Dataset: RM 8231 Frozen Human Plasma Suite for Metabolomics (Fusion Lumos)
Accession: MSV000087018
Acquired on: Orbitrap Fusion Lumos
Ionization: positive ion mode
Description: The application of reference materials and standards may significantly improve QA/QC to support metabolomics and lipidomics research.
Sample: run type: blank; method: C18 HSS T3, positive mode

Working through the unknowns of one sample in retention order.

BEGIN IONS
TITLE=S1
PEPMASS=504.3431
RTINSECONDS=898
55.054 4
56.037 2
67.054 2
69.069 5 C5H9+
71.073 9
73.046 2
81.069 3
83.085 4 C6H11+
86.096 100 C5H12N+
91.057 2
95.085 5 C7H11+
97.101 3
104.106 2
109.101 3
124.999 23 C2H6O4P+
149.045 2
163.015 31 C5H8O4P+
167.055 5
181.025 8 C5H10O5P+
184.073 10 C5H15NO4P+
299.061 4
300.062 4
309.277 3
445.270 16 C23H42O6P+ (C3H9N lost)
504.342 90 precursor
END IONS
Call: Ion formula probably C26H51NO6P+. Class: Glycerophospholipids.

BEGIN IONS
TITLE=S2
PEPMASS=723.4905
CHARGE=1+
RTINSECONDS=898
55.054 3
57.069 9 C4H9+
67.054 5 C5H7+
69.069 6 C5H9+
71.085 6 C5H11+
81.069 7 C6H9+
83.085 6 C6H11+
85.100 4
95.085 10 C7H11+
97.100 4
109.100 5 C8H13+
121.100 2
135.116 2
146.981 100 C2H5NaO4P+
164.991 3
577.517 10 C37H69O4+
599.499 16 C37H68NaO4+
END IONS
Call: Ion formula probably C39H73NaO8P+. This ion alone may not settle the call.

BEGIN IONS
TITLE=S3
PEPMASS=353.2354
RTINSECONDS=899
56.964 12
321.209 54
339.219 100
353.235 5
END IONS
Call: Neutral losses: CH4O to 321.209. Formula candidates: C18H33N4OS+ (score 0.50, explains 85%). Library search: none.

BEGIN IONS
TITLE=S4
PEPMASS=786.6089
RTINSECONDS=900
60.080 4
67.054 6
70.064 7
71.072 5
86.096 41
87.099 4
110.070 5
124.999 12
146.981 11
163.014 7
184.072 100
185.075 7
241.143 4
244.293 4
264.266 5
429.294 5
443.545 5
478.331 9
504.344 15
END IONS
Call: By mass alone: 86.096 C5H12N+, 70.064 C4H8N+, 67.054 C5H7+. No formula scored well. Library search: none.

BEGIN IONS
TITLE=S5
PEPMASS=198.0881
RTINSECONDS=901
60.080 14 C3H10N+
71.072 9
80.049 3
86.096 82 C5H12N+
91.055 3
112.999 34 CH6O4P+ (C5H11N lost)
136.059 3
139.015 100 C3H8O4P+ (C3H9N lost)
184.072 6 C5H15NO4P+ (CH2 lost)
198.088 31 precursor
END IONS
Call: The ion is C6H17NO4P+.
Structure candidates for C6H16NO4P [M+H]+, most likely first: 30% 2-[hydroxy(methoxy)phosphoryl]oxyethyl-trimethylazanium, COP(=O)([O-])OCC[N+](C)(C)C; 70% not listed

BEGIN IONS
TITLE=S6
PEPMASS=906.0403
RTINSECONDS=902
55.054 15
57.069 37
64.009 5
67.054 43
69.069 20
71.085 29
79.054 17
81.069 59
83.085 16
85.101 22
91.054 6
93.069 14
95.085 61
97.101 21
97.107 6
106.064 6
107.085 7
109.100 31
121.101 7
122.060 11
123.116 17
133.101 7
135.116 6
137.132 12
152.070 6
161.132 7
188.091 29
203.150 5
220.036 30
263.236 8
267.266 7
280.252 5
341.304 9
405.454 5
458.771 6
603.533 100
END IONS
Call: By mass alone: 161.132 C12H17+, 152.070 C8H10NO2+, 137.132 C10H17+, 135.116 C10H15+, 123.116 C9H15+, 121.101 C9H13+, 109.100 C8H13+, 107.085 C8H11+, 106.064 C7H8N+, 97.101 C7H13+, 95.085 C7H11+, 93.069 C7H9+, 91.054 C7H7+, 85.101 C6H13+, 83.085 C6H11+, 81.069 C6H9+, 79.054 C6H7+, 71.085 C5H11+, 69.069 C5H9+, 67.054 C5H7+, 57.069 C4H9+, 55.054 C4H7+. No formula scored well. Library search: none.

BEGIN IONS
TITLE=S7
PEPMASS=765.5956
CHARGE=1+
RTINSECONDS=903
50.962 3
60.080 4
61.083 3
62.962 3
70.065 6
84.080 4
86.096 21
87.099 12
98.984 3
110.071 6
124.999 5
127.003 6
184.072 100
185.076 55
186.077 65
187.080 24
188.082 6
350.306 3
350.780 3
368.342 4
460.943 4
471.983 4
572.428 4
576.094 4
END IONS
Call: By mass alone: 110.071 C5H8N3+, 86.096 C5H12N+, 70.065 C4H8N+. No formula scored well. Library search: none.

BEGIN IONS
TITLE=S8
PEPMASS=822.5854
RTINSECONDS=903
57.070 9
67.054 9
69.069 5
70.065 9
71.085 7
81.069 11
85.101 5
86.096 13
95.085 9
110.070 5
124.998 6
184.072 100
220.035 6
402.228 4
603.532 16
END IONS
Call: By mass alone: 110.070 C5H8N3+, 95.085 C7H11+, 86.096 C5H12N+, 81.069 C6H9+, 71.085 C5H11+, 70.065 C4H8N+, 67.054 C5H7+, 57.070 C4H9+. No formula scored well. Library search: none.

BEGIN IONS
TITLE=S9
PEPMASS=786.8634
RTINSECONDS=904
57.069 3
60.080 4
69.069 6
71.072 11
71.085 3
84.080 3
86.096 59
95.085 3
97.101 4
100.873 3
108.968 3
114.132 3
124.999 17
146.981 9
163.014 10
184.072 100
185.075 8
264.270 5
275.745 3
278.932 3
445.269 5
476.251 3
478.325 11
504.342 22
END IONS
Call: By mass alone: 86.096 C5H12N+, 69.069 C5H9+. No formula scored well. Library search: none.

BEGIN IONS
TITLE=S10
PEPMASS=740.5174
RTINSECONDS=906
57.069 10 C4H9+
64.023 3
67.054 4 C5H7+
69.069 9 C5H9+
71.085 7 C5H11+
79.962 3
81.069 11 C6H9+
83.085 10 C6H11+
85.100 6 C6H13+
86.095 4
95.085 12 C7H11+
97.101 6 C7H13+
109.100 9 C8H13+
110.070 4
111.116 5 C8H15+
120.965 85
121.101 3
123.116 4
135.116 5 C10H15+
145.997 6 C2H6NNaO3P+
164.007 100 C2H8NNaO4P+
265.253 3
343.937 4
577.516 18 C37H69O4+
599.501 25
697.474 7 C37H71NaO8P+ (C2H5N lost)
740.510 4 precursor
END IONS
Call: Likely formula C39H76NO8P ([M+Na]+, ion C39H76NNaO8P+). Class: Glycerophospholipids.

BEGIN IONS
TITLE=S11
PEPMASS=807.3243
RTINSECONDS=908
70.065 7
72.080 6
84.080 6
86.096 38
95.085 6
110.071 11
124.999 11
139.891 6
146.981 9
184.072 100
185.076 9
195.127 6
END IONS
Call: By mass alone: 95.085 C7H11+, 86.096 C5H12N+, 84.080 C5H10N+, 72.080 C4H10N+, 70.065 C4H8N+. No formula scored well. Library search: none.

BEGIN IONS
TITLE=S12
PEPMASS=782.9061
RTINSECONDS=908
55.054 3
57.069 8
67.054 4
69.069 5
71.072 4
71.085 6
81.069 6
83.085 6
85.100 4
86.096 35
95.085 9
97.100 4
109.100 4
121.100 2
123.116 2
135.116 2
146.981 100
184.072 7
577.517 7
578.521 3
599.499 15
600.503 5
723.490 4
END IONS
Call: By mass alone: 95.085 C7H11+, 86.096 C5H12N+, 83.085 C6H11+, 81.069 C6H9+, 71.085 C5H11+, 57.069 C4H9+. No formula scored well. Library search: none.

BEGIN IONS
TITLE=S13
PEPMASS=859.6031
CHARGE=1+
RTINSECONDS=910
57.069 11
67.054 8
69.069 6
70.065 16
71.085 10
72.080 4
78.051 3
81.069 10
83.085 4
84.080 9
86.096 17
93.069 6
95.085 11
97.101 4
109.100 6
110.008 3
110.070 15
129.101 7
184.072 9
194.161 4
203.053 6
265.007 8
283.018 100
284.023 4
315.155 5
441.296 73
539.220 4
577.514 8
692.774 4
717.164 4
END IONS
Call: By mass alone: 129.101 C6H13N2O+, 110.070 C5H8N3+, 109.100 C8H13+, 95.085 C7H11+, 93.069 C7H9+, 86.096 C5H12N+, 84.080 C5H10N+, 81.069 C6H9+, 71.085 C5H11+, 70.065 C4H8N+, 69.069 C5H9+, 67.054 C5H7+, 57.069 C4H9+. Possible markers: 70.065 (proline immonium). No formula scored well. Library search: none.

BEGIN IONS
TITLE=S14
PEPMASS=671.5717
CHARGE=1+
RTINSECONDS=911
69.069 5 C5H9+
81.070 13 C6H9+
86.096 5
93.069 7 C7H9+
95.085 10 C7H11+
104.107 5
109.100 7 C8H13+
111.115 5 C8H15+
133.099 7
135.116 6 C10H15+
147.116 14 C11H15+
151.148 6
161.132 9 C12H17+
175.148 7
196.772 6
303.228 100 C18H32NaO2+
369.350 11 C27H45+
428.514 5
440.982 6
671.572 73 precursor
END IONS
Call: A weak lead: CE 18:2, C45H76O2, [M+Na]+.

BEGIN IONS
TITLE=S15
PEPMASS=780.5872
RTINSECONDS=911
55.054 2
56.049 2
57.069 3
60.080 3
67.054 3
69.069 2
71.072 5
71.085 2
72.080 2
81.069 3
83.085 3
86.096 41 C5H12N+
87.099 2
95.085 4 C7H11+
104.106 5 C5H14NO+
124.999 12 C2H6O4P+
146.981 2
163.015 6 C5H8O4P+
184.073 100 C5H15NO4P+
198.967 2
478.328 5
479.333 3
504.345 6
505.349 4
END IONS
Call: Ion formula probably C45H83NO7P+. This ion alone may not settle the call.

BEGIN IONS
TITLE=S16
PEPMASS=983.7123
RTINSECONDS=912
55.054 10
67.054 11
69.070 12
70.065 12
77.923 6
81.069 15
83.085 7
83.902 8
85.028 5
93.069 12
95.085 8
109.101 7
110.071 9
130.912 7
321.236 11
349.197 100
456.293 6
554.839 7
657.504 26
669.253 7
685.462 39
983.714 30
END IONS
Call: By mass alone: 110.071 C5H8N3+, 109.101 C8H13+, 95.085 C7H11+, 93.069 C7H9+, 85.028 C4H5O2+, 83.085 C6H11+, 81.069 C6H9+, 70.065 C4H8N+, 69.070 C5H9+, 67.054 C5H7+, 55.054 C4H7+. No formula scored well. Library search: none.
